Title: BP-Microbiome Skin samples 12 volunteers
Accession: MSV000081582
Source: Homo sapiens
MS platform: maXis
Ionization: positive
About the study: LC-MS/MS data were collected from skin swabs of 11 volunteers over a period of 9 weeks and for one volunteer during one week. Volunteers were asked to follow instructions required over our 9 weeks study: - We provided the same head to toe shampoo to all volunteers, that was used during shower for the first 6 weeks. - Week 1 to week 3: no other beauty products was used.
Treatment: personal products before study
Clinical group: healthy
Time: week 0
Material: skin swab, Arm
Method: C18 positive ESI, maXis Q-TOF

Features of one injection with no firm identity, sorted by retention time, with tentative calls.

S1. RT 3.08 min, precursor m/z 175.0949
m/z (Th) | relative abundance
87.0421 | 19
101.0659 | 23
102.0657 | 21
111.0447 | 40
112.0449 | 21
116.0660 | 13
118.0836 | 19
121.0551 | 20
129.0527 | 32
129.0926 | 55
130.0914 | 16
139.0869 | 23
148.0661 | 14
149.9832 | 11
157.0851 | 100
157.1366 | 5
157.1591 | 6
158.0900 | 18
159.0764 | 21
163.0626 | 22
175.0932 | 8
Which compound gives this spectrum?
Neutral losses: H2O to 157.0851, C2H6O to 129.0527. Best ion formula, uncertain: C8H15O4+. This scan alone may not settle the call. Much of the strong signal is not assigned to this ion.

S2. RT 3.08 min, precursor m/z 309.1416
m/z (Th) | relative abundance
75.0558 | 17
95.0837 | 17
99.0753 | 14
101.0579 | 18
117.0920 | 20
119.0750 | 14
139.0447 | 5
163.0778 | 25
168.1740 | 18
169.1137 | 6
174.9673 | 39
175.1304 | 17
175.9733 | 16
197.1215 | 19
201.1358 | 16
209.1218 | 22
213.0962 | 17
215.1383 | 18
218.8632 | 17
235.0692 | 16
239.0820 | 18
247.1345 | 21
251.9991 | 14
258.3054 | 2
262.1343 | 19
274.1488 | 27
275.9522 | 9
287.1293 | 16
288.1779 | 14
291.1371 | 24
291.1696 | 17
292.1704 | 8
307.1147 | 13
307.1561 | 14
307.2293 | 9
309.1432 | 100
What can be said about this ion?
Best ion formula, uncertain: C15H21N2O5+. This scan alone may not settle the call. Much of the strong signal is not assigned to this ion.

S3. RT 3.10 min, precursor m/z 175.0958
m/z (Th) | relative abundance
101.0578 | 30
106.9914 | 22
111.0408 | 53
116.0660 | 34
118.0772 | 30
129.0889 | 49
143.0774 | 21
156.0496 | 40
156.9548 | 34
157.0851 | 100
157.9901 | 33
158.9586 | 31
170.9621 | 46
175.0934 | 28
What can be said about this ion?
Neutral losses: H2O to 157.0851, CH2O2 to 129.0889. Best ion formula, uncertain: C8H15O4+. This scan alone may not settle the call. Much of the strong signal is not assigned to this ion.

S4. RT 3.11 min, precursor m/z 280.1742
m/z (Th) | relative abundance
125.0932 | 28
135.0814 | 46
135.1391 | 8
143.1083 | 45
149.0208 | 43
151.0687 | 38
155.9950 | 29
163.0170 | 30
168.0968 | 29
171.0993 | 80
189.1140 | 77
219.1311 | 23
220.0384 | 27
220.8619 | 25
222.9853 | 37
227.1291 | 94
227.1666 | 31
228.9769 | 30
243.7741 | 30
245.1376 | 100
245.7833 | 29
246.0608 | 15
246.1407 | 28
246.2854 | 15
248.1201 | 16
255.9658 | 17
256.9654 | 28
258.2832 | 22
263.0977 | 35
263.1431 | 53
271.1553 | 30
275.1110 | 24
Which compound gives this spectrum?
Neutral losses: H2O + NH3 to 245.1376. Best ion formula, uncertain: C12H26NO6+. Much of the strong signal is not assigned to this ion.

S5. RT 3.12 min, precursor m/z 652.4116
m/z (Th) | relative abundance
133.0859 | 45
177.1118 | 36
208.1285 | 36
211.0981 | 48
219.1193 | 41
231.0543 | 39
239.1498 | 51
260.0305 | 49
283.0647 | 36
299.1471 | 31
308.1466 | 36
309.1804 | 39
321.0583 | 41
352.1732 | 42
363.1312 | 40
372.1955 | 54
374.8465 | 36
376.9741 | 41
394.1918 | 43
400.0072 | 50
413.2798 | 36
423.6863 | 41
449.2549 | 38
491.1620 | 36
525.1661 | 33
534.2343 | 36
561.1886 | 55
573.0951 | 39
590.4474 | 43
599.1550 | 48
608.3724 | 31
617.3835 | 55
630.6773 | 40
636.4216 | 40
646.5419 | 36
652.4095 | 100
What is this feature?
Composition C28H62NO15+; not identified further. This scan alone may not settle the call.

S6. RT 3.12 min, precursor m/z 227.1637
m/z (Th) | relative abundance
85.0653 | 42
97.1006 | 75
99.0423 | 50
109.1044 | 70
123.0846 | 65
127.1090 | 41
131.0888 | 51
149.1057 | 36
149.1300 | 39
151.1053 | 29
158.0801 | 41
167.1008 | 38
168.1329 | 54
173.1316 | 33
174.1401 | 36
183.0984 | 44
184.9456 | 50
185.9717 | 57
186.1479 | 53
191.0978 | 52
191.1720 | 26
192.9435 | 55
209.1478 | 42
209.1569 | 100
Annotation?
Neutral losses: 3 H2O to 173.1316. Composition C13H23O3+; not identified further. This scan alone may not settle the call. Much of the strong signal is not assigned to this ion.

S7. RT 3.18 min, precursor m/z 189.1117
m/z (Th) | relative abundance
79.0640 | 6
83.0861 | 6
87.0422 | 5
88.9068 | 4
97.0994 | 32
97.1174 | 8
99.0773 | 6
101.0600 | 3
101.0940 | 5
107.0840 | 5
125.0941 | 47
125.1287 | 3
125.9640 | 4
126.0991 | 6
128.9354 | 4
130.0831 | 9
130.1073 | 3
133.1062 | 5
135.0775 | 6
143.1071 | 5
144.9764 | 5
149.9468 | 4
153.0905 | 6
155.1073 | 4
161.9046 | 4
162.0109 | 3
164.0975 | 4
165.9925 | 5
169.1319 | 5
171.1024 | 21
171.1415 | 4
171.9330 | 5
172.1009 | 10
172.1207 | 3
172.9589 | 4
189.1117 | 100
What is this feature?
Neutral losses: 2 H2O to 153.0905, CH2O2 to 143.1071. Composition C9H17O4+; not identified further.

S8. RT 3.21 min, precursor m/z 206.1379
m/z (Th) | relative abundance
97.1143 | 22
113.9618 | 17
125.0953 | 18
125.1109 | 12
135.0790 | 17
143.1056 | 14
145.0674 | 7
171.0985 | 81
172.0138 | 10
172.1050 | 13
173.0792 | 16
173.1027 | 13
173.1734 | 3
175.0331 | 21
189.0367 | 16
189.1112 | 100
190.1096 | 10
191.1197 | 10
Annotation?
Neutral losses: NH3 to 189.1112. Best ion formula, uncertain: C9H20NO4+.

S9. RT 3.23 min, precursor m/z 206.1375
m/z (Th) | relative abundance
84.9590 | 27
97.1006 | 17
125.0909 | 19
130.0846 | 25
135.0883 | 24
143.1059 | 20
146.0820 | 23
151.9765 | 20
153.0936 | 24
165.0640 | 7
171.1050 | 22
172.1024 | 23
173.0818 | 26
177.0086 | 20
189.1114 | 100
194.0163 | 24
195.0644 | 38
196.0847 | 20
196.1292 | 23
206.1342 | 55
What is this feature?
Neutral losses: NH3 to 189.1114. By mass alone: 97.1006 C7H13+. Formula: undetermined. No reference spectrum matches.

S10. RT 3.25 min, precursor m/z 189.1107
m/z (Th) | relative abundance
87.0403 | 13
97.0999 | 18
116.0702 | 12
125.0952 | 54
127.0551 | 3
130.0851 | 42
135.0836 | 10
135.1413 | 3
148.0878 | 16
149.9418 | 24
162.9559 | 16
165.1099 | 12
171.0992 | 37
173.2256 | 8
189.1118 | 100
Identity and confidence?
Neutral losses: H2O to 171.0992, CH2O2 + H2O to 125.0952. Composition C9H17O4+; not identified further. This scan alone may not settle the call.

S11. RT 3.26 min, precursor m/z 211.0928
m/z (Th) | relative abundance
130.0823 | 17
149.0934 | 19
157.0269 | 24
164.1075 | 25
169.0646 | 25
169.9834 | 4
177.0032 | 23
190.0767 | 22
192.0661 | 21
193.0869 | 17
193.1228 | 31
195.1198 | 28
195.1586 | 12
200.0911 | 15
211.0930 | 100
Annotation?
Best ion formula, uncertain: C9H16NaO4+. Another ion of the same compound would help confirm this. Much of the strong signal is not assigned to this ion.

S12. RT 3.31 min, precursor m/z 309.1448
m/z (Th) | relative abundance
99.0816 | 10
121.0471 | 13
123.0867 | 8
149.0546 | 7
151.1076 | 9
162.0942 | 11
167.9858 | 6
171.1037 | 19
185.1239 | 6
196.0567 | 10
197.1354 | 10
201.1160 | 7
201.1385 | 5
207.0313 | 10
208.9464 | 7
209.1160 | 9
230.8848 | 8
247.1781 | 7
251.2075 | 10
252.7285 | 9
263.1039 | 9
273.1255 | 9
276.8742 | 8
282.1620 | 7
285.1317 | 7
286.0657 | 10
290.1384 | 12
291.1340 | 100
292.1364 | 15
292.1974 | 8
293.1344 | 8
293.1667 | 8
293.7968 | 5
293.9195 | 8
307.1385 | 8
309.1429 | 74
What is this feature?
Neutral losses: H2O to 291.1340. Likely formula C15H20N2O5 ([M+H]+, ion C15H21N2O5+). This scan alone may not settle the call. (p = 0.78)

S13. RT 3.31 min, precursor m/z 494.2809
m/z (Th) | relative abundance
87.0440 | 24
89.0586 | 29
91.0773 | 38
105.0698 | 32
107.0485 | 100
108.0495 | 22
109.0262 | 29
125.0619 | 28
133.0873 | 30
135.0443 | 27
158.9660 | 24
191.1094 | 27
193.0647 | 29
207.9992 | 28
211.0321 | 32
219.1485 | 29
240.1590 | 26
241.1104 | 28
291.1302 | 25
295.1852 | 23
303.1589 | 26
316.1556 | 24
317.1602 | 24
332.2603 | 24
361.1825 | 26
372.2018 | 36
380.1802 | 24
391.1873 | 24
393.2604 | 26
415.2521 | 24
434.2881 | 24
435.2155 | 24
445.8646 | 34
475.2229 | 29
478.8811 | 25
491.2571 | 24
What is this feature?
By mass alone: 105.0698 C8H9+, 89.0586 C4H9O2+, 87.0440 C4H7O2+. Formula: undetermined. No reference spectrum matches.

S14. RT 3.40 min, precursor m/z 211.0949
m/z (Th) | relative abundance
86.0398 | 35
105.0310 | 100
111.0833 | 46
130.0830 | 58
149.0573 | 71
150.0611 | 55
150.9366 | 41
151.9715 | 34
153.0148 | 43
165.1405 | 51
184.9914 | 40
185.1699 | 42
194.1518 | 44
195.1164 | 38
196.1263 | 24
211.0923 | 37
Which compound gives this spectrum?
Composition C11H15O4+; not identified further. This scan alone may not settle the call. Much of the strong signal is not assigned to this ion.

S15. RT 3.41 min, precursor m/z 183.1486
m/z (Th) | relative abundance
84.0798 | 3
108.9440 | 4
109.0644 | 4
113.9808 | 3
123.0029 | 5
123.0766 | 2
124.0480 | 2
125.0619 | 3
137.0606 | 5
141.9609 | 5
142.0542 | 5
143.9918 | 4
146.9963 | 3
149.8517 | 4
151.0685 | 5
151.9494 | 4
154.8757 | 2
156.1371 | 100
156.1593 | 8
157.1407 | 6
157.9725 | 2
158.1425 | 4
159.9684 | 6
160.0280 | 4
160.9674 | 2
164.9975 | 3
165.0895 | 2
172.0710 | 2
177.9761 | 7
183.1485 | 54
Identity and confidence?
Neutral losses: HCN to 156.1371. Likely formula C10H18N2O ([M+H]+, ion C10H19N2O+). This scan alone may not settle the call. (p = 0.92)

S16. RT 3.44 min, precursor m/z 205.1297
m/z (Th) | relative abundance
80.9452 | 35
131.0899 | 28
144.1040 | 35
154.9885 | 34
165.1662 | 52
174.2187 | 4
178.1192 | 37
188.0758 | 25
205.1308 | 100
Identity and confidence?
Neutral losses: HCN to 178.1192. Best ion formula, uncertain: C10H18N2NaO+. This scan alone may not settle the call.
